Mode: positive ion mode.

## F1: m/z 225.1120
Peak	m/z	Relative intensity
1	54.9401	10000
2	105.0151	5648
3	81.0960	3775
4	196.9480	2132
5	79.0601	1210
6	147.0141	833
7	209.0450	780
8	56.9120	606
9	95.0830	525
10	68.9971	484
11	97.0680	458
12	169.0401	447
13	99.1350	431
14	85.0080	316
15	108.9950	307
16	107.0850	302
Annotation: The ion is C12H17O4+. This scan alone may not settle the call. tR 5.2 min.

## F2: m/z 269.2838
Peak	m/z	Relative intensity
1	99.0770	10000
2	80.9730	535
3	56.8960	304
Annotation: Tentative composition C18H37O+. Some main peaks are unassigned, so the spectrum may be mixed. tR 5.2 min.

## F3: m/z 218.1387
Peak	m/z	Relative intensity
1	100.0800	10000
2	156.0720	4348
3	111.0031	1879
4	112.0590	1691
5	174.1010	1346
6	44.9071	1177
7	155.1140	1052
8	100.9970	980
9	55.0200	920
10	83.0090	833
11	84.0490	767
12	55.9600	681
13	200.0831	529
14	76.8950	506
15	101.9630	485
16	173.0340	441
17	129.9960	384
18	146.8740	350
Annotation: Tentative composition C10H20NO4+. Some main peaks are unassigned, so the spectrum may be mixed. tR 5.1 min.

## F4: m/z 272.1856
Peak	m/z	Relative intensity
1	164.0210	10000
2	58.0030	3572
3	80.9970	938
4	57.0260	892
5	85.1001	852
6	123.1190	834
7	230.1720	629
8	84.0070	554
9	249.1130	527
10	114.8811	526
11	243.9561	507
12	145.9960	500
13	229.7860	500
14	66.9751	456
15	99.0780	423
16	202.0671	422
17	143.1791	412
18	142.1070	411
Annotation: Tentative composition C14H26NO4+. Some main peaks are unassigned, so the spectrum may be mixed. tR 5.1 min.

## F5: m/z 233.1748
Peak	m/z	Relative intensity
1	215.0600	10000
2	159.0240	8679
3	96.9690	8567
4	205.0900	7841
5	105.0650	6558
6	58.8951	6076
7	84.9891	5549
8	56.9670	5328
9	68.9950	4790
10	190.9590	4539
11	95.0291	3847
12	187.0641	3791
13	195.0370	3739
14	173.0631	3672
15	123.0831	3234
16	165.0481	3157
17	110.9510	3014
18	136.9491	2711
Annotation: No confident formula. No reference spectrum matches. tR 5.1 min.

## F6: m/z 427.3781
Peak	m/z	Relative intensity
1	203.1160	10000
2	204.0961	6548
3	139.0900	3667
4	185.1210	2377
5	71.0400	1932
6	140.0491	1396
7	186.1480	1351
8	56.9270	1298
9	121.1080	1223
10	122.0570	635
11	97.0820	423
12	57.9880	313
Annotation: The ion is C26H51O4+. This scan alone may not settle the call. Some main peaks are unassigned, so the spectrum may be mixed. tR 5.2 min.

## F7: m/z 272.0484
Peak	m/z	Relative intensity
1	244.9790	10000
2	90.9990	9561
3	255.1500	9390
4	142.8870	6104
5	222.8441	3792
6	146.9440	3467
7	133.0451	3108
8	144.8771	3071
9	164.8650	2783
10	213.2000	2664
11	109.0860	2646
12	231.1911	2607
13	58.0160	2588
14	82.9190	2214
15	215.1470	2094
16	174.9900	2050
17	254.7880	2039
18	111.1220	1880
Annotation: No confident formula. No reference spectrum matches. tR 5.1 min.

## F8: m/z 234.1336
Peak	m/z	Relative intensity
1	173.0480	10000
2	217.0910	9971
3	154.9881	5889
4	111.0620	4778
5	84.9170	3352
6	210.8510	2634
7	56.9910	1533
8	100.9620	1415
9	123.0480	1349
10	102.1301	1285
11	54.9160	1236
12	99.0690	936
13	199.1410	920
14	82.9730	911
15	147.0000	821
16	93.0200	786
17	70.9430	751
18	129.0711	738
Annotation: Tentative composition C10H20NO5+. Some main peaks are unassigned, so the spectrum may be mixed. tR 5.1 min.

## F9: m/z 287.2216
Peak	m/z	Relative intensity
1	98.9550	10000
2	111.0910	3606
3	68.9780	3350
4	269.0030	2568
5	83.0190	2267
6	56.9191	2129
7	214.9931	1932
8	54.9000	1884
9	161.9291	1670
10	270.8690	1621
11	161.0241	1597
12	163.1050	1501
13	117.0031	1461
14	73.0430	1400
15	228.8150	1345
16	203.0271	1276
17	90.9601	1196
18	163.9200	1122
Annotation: No confident formula. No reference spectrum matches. tR 5.2 min.

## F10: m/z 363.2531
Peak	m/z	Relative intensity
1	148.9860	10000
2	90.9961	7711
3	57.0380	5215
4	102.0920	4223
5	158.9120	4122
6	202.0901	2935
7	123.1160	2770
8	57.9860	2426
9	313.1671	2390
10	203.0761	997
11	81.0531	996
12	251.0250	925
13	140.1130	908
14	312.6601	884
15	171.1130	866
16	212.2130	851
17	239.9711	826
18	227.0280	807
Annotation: Tentative composition C22H35O4+. Some main peaks are unassigned, so the spectrum may be mixed. tR 5.1 min.

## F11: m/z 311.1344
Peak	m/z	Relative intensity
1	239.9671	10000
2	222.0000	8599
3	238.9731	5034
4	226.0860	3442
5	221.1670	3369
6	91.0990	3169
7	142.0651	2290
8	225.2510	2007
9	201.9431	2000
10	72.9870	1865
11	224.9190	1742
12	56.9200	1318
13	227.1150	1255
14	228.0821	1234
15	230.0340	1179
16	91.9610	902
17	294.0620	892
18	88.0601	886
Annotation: Reads as siloxane background ion. This scan alone may not settle the call. Estimated probability 0.93. tR 5.2 min.

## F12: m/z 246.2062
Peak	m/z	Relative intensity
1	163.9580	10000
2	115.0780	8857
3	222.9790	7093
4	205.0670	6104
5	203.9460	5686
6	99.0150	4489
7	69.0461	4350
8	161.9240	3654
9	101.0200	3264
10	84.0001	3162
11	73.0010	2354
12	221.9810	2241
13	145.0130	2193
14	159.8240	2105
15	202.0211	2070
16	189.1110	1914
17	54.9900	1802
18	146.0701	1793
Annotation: Tentative composition C13H28NO3+. Some main peaks are unassigned, so the spectrum may be mixed. tR 5.1 min.

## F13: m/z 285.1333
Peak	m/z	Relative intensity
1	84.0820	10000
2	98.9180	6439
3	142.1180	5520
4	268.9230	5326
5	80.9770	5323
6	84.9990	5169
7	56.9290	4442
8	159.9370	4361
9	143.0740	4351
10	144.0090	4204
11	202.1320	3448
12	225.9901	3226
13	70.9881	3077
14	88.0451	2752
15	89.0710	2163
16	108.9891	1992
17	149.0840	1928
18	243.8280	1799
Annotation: No confident formula. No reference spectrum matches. tR 5.1 min.

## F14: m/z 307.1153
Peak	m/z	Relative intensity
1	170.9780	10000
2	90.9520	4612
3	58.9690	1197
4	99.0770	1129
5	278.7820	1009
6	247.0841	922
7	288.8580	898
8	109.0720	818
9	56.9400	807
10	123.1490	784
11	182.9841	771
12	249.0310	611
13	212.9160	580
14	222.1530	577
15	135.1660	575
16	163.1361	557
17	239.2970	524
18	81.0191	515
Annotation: Tentative composition C14H20NaO6+. This ion alone may not settle the call. Some main peaks are unassigned, so the spectrum may be mixed. tR 5.1 min.

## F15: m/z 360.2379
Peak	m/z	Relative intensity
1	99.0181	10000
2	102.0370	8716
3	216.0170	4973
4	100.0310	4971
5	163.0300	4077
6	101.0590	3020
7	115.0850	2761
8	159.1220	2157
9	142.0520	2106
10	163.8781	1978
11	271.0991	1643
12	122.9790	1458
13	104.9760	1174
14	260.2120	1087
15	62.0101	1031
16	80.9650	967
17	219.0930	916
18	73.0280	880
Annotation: No confident formula. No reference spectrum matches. tR 5.2 min.

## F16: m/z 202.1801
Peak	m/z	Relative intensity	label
1	102.0910	10000	C5H12NO+
2	62.0241	3708	CH4NO2+
3	145.0260	2696
4	84.0820	1682
5	99.0790	1660
6	123.0790	931
7	101.0260	852
8	85.0650	697	C5H9O+
9	43.9210	615
10	115.0930	516
11	56.9411	467
12	146.0720	413
13	81.0300	361
14	57.9540	356
15	184.1010	354
16	172.0700	342
17	54.9940	324
Annotation: C11H24NO2+; most likely C11H23NO2 as [M+H]+. No structure assigned. Estimated probability 0.90. tR 5.2 min.
Ranked candidates for C11H23NO2 [M+H]+: 4-Hydroxy-1-(2-hydroxyethyl)-2,2,6,6-tetramethylpiperidine, CC1(C)CC(O)CC(C)(C)N1CCO, p=0.43 | none of these, p=0.57

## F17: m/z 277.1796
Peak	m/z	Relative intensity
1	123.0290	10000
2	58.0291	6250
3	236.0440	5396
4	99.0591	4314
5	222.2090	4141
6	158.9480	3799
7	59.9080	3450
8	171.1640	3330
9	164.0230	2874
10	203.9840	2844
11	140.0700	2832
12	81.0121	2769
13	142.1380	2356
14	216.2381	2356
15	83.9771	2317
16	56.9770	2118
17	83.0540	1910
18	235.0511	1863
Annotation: No confident formula. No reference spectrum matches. tR 5.2 min.

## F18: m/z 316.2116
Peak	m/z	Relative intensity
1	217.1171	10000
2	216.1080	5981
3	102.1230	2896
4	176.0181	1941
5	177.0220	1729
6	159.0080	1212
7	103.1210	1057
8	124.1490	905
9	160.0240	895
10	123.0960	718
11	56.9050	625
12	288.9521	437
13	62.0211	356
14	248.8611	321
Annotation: Tentative composition C16H30NO5+. This scan alone may not settle the call. Some main peaks are unassigned, so the spectrum may be mixed. tR 5.2 min.

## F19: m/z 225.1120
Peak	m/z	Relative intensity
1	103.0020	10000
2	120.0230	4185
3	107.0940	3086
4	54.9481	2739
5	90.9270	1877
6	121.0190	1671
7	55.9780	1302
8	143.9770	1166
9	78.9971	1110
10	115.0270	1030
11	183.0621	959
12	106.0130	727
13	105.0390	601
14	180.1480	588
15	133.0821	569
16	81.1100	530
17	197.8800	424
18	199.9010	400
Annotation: The ion is C12H17O4+. This scan alone may not settle the call. Some main peaks are unassigned, so the spectrum may be mixed. tR 5.2 min.

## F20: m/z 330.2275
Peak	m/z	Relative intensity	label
1	91.0051	10000
2	86.0750	3569
3	149.0470	3516	C8H7NO2+•
4	98.9470	2974
5	241.1020	2256
6	223.1680	2211	C14H23O2+
7	221.2091	1245
8	227.0510	1196
9	258.1030	1165
10	181.9761	1017
11	230.0800	966
12	224.9581	964
13	284.1340	847
14	239.0500	840
15	81.0940	808
16	164.0041	717
17	199.1240	702
18	57.9300	643
Annotation: Tentative composition C17H32NO5+. Estimated probability 0.85. tR 5.1 min.
Ranked candidates for C17H28O5 [M+NH4]+: Arteether, CCOC1OC2OC3(C)CCC4C(C)CCC(C1C)C24OO3, p=0.22 | none of these, p=0.78

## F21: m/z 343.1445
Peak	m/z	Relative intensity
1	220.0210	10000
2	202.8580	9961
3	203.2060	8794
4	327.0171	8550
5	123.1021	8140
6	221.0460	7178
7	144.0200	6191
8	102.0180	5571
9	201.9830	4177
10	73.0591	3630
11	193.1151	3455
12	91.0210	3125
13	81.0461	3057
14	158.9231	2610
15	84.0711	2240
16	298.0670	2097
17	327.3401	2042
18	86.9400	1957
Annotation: No confident formula. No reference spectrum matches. tR 5.1 min.

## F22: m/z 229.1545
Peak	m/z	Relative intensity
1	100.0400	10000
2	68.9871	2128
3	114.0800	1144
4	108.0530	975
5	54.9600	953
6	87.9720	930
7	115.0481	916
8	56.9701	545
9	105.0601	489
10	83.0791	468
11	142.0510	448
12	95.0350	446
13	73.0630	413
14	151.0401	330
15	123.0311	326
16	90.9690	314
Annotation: Tentative composition C11H21N2O3+. This scan alone may not settle the call. tR 5.2 min.

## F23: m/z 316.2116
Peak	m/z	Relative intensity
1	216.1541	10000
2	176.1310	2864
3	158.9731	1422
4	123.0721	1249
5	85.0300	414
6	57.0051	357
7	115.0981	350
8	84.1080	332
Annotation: The ion is C16H30NO5+. This scan alone may not settle the call. Some main peaks are unassigned, so the spectrum may be mixed. tR 5.2 min.

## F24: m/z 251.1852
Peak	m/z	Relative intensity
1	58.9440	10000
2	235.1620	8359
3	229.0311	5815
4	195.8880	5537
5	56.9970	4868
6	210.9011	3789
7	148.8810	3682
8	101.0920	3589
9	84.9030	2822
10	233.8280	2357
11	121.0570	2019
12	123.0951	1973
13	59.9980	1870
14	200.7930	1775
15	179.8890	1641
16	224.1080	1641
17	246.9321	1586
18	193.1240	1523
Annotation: No confident formula. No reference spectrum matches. tR 5.1 min.

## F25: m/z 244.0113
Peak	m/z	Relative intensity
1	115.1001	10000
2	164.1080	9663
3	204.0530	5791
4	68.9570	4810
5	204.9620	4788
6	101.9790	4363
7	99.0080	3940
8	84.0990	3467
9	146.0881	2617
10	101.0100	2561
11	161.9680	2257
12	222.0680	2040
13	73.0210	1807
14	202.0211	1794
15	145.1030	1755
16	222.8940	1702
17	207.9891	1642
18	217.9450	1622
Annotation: Precursor loses 2 H2O to 207.9891. No confident formula. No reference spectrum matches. tR 5.2 min.

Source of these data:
Species: Homo sapiens
Instrument: Orbitrap Eclipse
Preparation in this study: NIST SRM 1950 plasma lipid extract, capillary nanoLC, nanoelectrospray, Orbitrap Eclipse; data-dependent MS/MS acquired in Orbitrap or linear ion trap.
Material: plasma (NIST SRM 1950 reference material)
Method: MS/MS in quadrupole linear ion trap
Title: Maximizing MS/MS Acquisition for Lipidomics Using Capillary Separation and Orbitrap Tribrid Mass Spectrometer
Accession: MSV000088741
